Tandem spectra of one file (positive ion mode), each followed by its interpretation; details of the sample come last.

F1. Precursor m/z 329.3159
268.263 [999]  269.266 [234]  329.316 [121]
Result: [M+H]+ of C19H40N2O2; a weak lead is N,N-dimethyl-3-(tetradecanoylamino)propan-1-amine oxide, CCCCCCCCCCCCCC(=O)NCCC[N+](C)(C)[O-] or something close to it. Likely class: Fatty Acyls. RT 5.0 min.
Possible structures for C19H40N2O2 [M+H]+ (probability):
  N,N-dimethyl-3-(tetradecanoylamino)propan-1-amine oxide, CCCCCCCCCCCCCC(=O)NCCC[N+](C)(C)[O-], p=0.60
  not listed, p=0.40
Assigned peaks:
  268.263 C17H34NO+ (loss of C2H7NO)
  329.316 C19H41N2O2+ precursor

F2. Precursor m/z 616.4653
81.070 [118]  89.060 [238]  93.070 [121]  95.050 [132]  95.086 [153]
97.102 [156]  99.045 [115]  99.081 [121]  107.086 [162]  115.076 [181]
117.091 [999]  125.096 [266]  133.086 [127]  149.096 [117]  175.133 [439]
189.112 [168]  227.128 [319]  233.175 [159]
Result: Fragments with one fitting formula: 149.096 C10H13O+, 125.096 C8H13O+, 117.091 C6H13O2+, 115.076 C6H11O2+, 107.086 C8H11+, 99.081 C6H11O+, 99.045 C5H7O2+, 97.102 C7H13+, 95.086 C7H11+, 95.050 C6H7O+, 93.070 C7H9+, 89.060 C4H9O2+, 81.070 C6H9+. RT 4.6 min.

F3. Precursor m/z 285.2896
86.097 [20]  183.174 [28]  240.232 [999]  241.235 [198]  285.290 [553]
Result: [M+H]+ of C17H36N2O; probably N-[3-(Dimethylamino)propyl]dodecanamide, CCCCCCCCCCCC(=O)NCCCN(C)C or a near isomer. Likely class: Fatty Acyls. RT 4.4 min.
Possible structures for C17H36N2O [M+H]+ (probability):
  N-[3-(Dimethylamino)propyl]dodecanamide, CCCCCCCCCCCC(=O)NCCCN(C)C, p=0.90
  not listed, p=0.10
Assigned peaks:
  240.232 C15H30NO+ (loss of C2H7N)
  285.290 C17H37N2O+ precursor

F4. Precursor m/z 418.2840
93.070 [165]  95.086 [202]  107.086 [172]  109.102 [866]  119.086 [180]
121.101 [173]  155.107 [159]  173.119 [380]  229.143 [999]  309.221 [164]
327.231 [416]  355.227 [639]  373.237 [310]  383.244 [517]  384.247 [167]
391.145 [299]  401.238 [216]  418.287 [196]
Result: Fragments with one fitting formula: 155.107 C9H15O2+, 121.101 C9H13+, 119.086 C9H11+, 109.102 C8H13+, 107.086 C8H11+, 95.086 C7H11+, 93.070 C7H9+. RT 4.8 min.

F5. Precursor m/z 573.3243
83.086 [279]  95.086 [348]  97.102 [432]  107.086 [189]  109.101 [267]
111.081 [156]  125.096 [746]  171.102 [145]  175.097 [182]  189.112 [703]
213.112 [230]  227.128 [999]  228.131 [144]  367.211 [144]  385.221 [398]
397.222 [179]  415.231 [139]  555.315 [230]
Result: Tentative formulas, best first: C29H49O11+ 0.51. If C29H49O11+: main product ions: 555.315 C29H47O10+, 415.231 C21H35O8+, 397.222 C21H33O7+, 385.221 C20H33O7+, 367.211 C20H31O6+, 227.128 C12H19O4+, 213.112 C11H17O4+, 189.112 C9H17O4+, 175.097 C8H15O4+, 171.102 C9H15O3+, 125.096 C8H13O+, 111.081 C7H11O+, 109.101 C8H13+, 107.086 C8H11+, 97.102 C7H13+, 95.086 C7H11+, 83.086 C6H11+. Precursor loses H2O to 555.315. RT 5.0 min.

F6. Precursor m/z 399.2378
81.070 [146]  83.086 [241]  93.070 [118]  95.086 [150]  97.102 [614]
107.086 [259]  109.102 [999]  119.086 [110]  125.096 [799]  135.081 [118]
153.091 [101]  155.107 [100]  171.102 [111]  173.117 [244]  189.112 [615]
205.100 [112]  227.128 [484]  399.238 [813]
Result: Ion C21H35O7+, likely [M+H]+ of C21H34O7; structure open. RT 4.4 min.
Assigned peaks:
  81.070 C6H9+
  83.086 C6H11+
  93.070 C7H9+
  95.086 C7H11+
  97.102 C7H13+
  107.086 C8H11+
  109.102 C8H13+
  119.086 C9H11+
  125.096 C8H13O+
  135.081 C9H11O+
  153.091 C9H13O2+
  155.107 C9H15O2+
  171.102 C9H15O3+
  173.117 C9H17O3+
  189.112 C9H17O4+
  227.128 C12H19O4+
  399.238 C21H35O7+ precursor

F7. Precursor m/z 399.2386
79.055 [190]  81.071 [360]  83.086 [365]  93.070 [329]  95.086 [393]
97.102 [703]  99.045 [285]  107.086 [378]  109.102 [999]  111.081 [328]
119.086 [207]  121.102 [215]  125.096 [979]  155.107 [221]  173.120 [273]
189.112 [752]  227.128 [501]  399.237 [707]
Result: Ion C21H35O7+, likely [M+H]+ of C21H34O7; structure open. RT 4.6 min.
Assigned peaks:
  79.055 C6H7+
  81.071 C6H9+
  83.086 C6H11+
  93.070 C7H9+
  95.086 C7H11+
  97.102 C7H13+
  99.045 C5H7O2+
  107.086 C8H11+
  109.102 C8H13+
  111.081 C7H11O+
  119.086 C9H11+
  121.102 C9H13+
  125.096 C8H13O+
  155.107 C9H15O2+
  189.112 C9H17O4+
  227.128 C12H19O4+
  399.237 C21H35O7+ precursor

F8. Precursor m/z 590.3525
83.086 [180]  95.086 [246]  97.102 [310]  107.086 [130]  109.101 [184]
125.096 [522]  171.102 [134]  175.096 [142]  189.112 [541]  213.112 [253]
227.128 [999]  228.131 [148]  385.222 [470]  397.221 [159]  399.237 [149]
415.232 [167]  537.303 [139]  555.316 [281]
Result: Best ion formula, uncertain: C29H52NO11+. RT 5.0 min.
Assigned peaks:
  83.086 C6H11+
  95.086 C7H11+
  97.102 C7H13+
  107.086 C8H11+
  109.101 C8H13+
  125.096 C8H13O+
  171.102 C9H15O3+
  175.096 C8H15O4+
  189.112 C9H17O4+
  213.112 C11H17O4+
  227.128 C12H19O4+
  385.222 C20H33O7+
  397.221 C21H33O7+
  399.237 C21H35O7+
  415.232 C21H35O8+
  555.316 C29H47O10+ (loss of H2O + NH3)

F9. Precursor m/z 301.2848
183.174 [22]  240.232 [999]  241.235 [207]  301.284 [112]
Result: [M+H]+ of C17H36N2O2; probably lauramidopropyl dimethylamine oxide, CCCCCCCCCCCC(=O)NCCC[N+](C)(C)[O-] or a near isomer. Likely class: Fatty Acyls. RT 4.4 min.
Possible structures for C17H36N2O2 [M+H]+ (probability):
  lauramidopropyl dimethylamine oxide, CCCCCCCCCCCC(=O)NCCC[N+](C)(C)[O-], p=0.76
  not listed, p=0.24
Assigned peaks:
  240.232 C15H30NO+ (loss of C2H7NO)
  301.284 C17H37N2O2+ precursor

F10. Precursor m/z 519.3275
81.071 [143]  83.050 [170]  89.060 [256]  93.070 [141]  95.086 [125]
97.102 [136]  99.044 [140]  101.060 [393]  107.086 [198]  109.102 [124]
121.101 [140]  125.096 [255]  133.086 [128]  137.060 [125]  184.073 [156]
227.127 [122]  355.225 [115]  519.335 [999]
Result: Tentative formulas, best first: C25H47N2O9+ 0.35. Fragments with one fitting formula: 125.096 C8H13O+, 121.101 C9H13+, 109.102 C8H13+, 107.086 C8H11+, 101.060 C5H9O2+, 99.044 C5H7O2+, 97.102 C7H13+, 95.086 C7H11+, 93.070 C7H9+, 89.060 C4H9O2+, 83.050 C5H7O+, 81.071 C6H9+. RT 4.4 min.

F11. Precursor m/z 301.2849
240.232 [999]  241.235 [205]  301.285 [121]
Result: [M+H]+ of C17H36N2O2; probably lauramidopropyl dimethylamine oxide, CCCCCCCCCCCC(=O)NCCC[N+](C)(C)[O-] or a near isomer. Likely class: Fatty Acyls. RT 4.5 min.
Possible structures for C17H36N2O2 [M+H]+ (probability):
  lauramidopropyl dimethylamine oxide, CCCCCCCCCCCC(=O)NCCC[N+](C)(C)[O-], p=0.76
  not listed, p=0.24
Assigned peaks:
  240.232 C15H30NO+ (loss of C2H7NO)
  301.285 C17H37N2O2+ precursor

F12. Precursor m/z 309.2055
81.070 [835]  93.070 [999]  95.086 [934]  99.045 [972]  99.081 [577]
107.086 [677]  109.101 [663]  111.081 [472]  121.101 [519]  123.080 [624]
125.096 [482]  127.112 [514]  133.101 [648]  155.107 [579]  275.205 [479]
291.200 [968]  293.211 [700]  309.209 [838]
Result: The ion at 155.107 would be the monomer if this is a proton-bound dimer. Fragments with one fitting formula: 127.112 C8H15O+, 125.096 C8H13O+, 123.080 C8H11O+, 121.101 C9H13+, 111.081 C7H11O+, 109.101 C8H13+, 107.086 C8H11+, 99.081 C6H11O+, 99.045 C5H7O2+, 95.086 C7H11+, 93.070 C7H9+, 81.070 C6H9+. RT 4.8 min.

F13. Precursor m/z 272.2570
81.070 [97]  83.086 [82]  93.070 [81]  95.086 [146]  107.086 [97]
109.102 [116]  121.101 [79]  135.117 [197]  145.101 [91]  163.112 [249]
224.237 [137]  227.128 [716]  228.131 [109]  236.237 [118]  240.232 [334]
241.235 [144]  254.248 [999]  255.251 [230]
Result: Best ion formula, uncertain: C16H34NO2+. A better scan would help confirm this. RT 4.7 min.
Assigned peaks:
  81.070 C6H9+
  83.086 C6H11+
  93.070 C7H9+
  95.086 C7H11+
  107.086 C8H11+
  109.102 C8H13+
  121.101 C9H13+
  135.117 C10H15+
  224.237 C15H30N+ (loss of CH4O2)
  236.237 C16H30N+ (loss of 2 H2O)
  240.232 C15H30NO+ (loss of CH4O)
  254.248 C16H32NO+ (loss of H2O)

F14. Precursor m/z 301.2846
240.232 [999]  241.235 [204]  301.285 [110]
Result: [M+H]+ of C17H36N2O2; probably lauramidopropyl dimethylamine oxide, CCCCCCCCCCCC(=O)NCCC[N+](C)(C)[O-] or a near isomer. Likely class: Fatty Acyls. RT 4.4 min.
Possible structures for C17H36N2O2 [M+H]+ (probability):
  lauramidopropyl dimethylamine oxide, CCCCCCCCCCCC(=O)NCCC[N+](C)(C)[O-], p=0.76
  not listed, p=0.24
Assigned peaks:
  240.232 C15H30NO+ (loss of C2H7NO)
  301.285 C17H37N2O2+ precursor

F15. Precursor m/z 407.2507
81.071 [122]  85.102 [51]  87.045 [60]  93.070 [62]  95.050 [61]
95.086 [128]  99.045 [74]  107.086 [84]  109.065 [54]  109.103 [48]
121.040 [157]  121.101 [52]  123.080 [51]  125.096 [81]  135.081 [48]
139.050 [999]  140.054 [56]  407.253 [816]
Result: Fragments with one fitting formula: 139.050 C6H7N2O2+, 125.096 C8H13O+, 123.080 C8H11O+, 121.101 C9H13+, 109.065 C7H9O+, 107.086 C8H11+, 99.045 C5H7O2+, 95.086 C7H11+, 95.050 C6H7O+, 93.070 C7H9+, 87.045 C4H7O2+, 85.102 C6H13+, 81.071 C6H9+. RT 4.4 min.

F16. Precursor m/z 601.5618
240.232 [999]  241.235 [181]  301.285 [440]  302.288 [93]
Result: Best ion formula, uncertain: C34H73N4O4+. RT 4.4 min.
Possible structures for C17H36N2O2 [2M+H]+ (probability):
  lauramidopropyl dimethylamine oxide, CCCCCCCCCCCC(=O)NCCC[N+](C)(C)[O-], p=0.30
  not listed, p=0.70
Assigned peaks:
  240.232 C15H30NO+
  301.285 C17H37N2O2+

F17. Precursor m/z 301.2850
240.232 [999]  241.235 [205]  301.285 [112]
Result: [M+H]+ of C17H36N2O2; probably lauramidopropyl dimethylamine oxide, CCCCCCCCCCCC(=O)NCCC[N+](C)(C)[O-] or a near isomer. Likely class: Fatty Acyls. RT 4.7 min.
Possible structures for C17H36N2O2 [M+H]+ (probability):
  lauramidopropyl dimethylamine oxide, CCCCCCCCCCCC(=O)NCCC[N+](C)(C)[O-], p=0.76
  not listed, p=0.24
Assigned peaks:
  240.232 C15H30NO+ (loss of C2H7NO)
  301.285 C17H37N2O2+ precursor

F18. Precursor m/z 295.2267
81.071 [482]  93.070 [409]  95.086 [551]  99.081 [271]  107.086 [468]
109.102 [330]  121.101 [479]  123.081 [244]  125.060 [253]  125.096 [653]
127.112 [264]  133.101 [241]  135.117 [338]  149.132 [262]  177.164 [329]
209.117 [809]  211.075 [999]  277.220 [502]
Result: Ion C18H31O3+, likely [M+H]+ of C18H30O3; structure open. RT 4.4 min.
Assigned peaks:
  81.071 C6H9+
  93.070 C7H9+
  95.086 C7H11+
  99.081 C6H11O+
  107.086 C8H11+
  109.102 C8H13+
  121.101 C9H13+
  123.081 C8H11O+
  125.060 C7H9O2+
  125.096 C8H13O+
  127.112 C8H15O+
  135.117 C10H15+
  149.132 C11H17+
  177.164 C13H21+
  209.117 C12H17O3+ (loss of C6H14)

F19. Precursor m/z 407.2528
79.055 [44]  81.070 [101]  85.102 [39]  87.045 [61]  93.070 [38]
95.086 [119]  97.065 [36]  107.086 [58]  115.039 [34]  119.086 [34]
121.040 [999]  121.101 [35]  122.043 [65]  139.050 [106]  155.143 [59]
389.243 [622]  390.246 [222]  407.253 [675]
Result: Tentative formulas, best first: C22H35N2O5+ 0.79. If right, neutral C22H34N2O5, [M+H]+. If C22H35N2O5+: main product ions: 389.243 C22H33N2O4+, 155.143 C10H19O+, 139.050 C6H7N2O2+, 121.040 C6H5N2O+, 107.086 C8H11+, 95.086 C7H11+, 87.045 C4H7O2+, 81.070 C6H9+, 79.055 C6H7+. Precursor loses H2O to 389.243. RT 4.8 min.

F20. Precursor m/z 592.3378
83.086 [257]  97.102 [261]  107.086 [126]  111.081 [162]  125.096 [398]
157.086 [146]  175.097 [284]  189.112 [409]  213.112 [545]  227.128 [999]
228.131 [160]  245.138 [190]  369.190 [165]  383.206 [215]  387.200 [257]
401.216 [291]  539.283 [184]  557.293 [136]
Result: Fragments with one fitting formula: 157.086 C8H13O3+, 125.096 C8H13O+, 111.081 C7H11O+, 107.086 C8H11+, 97.102 C7H13+, 83.086 C6H11+. RT 4.6 min.

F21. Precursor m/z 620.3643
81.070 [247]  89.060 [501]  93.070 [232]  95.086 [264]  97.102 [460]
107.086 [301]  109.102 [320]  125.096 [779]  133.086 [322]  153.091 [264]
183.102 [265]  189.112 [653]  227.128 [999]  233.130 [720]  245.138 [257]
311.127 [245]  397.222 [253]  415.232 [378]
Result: Best ion formula, uncertain: C30H54NO12+. RT 5.0 min.
Assigned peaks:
  81.070 C6H9+
  89.060 C4H9O2+
  93.070 C7H9+
  95.086 C7H11+
  97.102 C7H13+
  107.086 C8H11+
  109.102 C8H13+
  125.096 C8H13O+
  153.091 C9H13O2+
  183.102 C10H15O3+
  189.112 C9H17O4+
  227.128 C12H19O4+
  245.138 C12H21O5+
  311.127 C19H19O4+
  397.222 C21H33O7+
  415.232 C21H35O8+

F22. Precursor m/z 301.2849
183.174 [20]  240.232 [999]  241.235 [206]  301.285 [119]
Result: [M+H]+ of C17H36N2O2; probably lauramidopropyl dimethylamine oxide, CCCCCCCCCCCC(=O)NCCC[N+](C)(C)[O-] or a near isomer. Likely class: Fatty Acyls. RT 4.6 min.
Possible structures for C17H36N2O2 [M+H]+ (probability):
  lauramidopropyl dimethylamine oxide, CCCCCCCCCCCC(=O)NCCC[N+](C)(C)[O-], p=0.76
  not listed, p=0.24
Assigned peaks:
  240.232 C15H30NO+ (loss of C2H7NO)
  301.285 C17H37N2O2+ precursor

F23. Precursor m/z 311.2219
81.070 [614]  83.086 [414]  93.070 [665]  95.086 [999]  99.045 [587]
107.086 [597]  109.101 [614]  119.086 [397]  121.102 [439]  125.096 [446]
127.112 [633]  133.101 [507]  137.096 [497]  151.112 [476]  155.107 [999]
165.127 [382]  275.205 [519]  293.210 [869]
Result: The ion is C18H31O4+. A better scan would help confirm this. RT 4.7 min.
Assigned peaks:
  81.070 C6H9+
  83.086 C6H11+
  93.070 C7H9+
  95.086 C7H11+
  99.045 C5H7O2+
  107.086 C8H11+
  109.101 C8H13+
  119.086 C9H11+
  121.102 C9H13+
  125.096 C8H13O+
  127.112 C8H15O+
  137.096 C9H13O+
  151.112 C10H15O+
  155.107 C9H15O2+
  165.127 C11H17O+
  293.210 C18H29O3+ (loss of H2O)

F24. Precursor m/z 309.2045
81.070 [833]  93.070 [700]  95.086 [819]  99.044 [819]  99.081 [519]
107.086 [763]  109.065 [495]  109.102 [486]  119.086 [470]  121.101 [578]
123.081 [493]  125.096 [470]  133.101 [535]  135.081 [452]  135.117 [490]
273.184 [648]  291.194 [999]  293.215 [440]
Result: Precursor loses H2O to 291.194, 2 H2O to 273.184. Fragments with one fitting formula: 135.117 C10H15+, 135.081 C9H11O+, 125.096 C8H13O+, 123.081 C8H11O+, 121.101 C9H13+, 119.086 C9H11+, 109.102 C8H13+, 109.065 C7H9O+, 107.086 C8H11+, 99.081 C6H11O+, 99.044 C5H7O2+, 95.086 C7H11+, 93.070 C7H9+, 81.070 C6H9+. RT 4.5 min.

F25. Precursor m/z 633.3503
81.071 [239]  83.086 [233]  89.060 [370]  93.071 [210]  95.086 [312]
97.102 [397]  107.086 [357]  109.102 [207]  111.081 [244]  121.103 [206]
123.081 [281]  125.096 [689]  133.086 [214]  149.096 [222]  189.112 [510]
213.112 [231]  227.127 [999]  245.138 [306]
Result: Fragments with one fitting formula: 125.096 C8H13O+, 123.081 C8H11O+, 111.081 C7H11O+, 109.102 C8H13+, 107.086 C8H11+, 97.102 C7H13+, 95.086 C7H11+, 89.060 C4H9O2+, 83.086 C6H11+, 81.071 C6H9+. RT 4.6 min.

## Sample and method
Sample origin: Homo sapiens
Mass spectrometer: Q Exactive
Preparation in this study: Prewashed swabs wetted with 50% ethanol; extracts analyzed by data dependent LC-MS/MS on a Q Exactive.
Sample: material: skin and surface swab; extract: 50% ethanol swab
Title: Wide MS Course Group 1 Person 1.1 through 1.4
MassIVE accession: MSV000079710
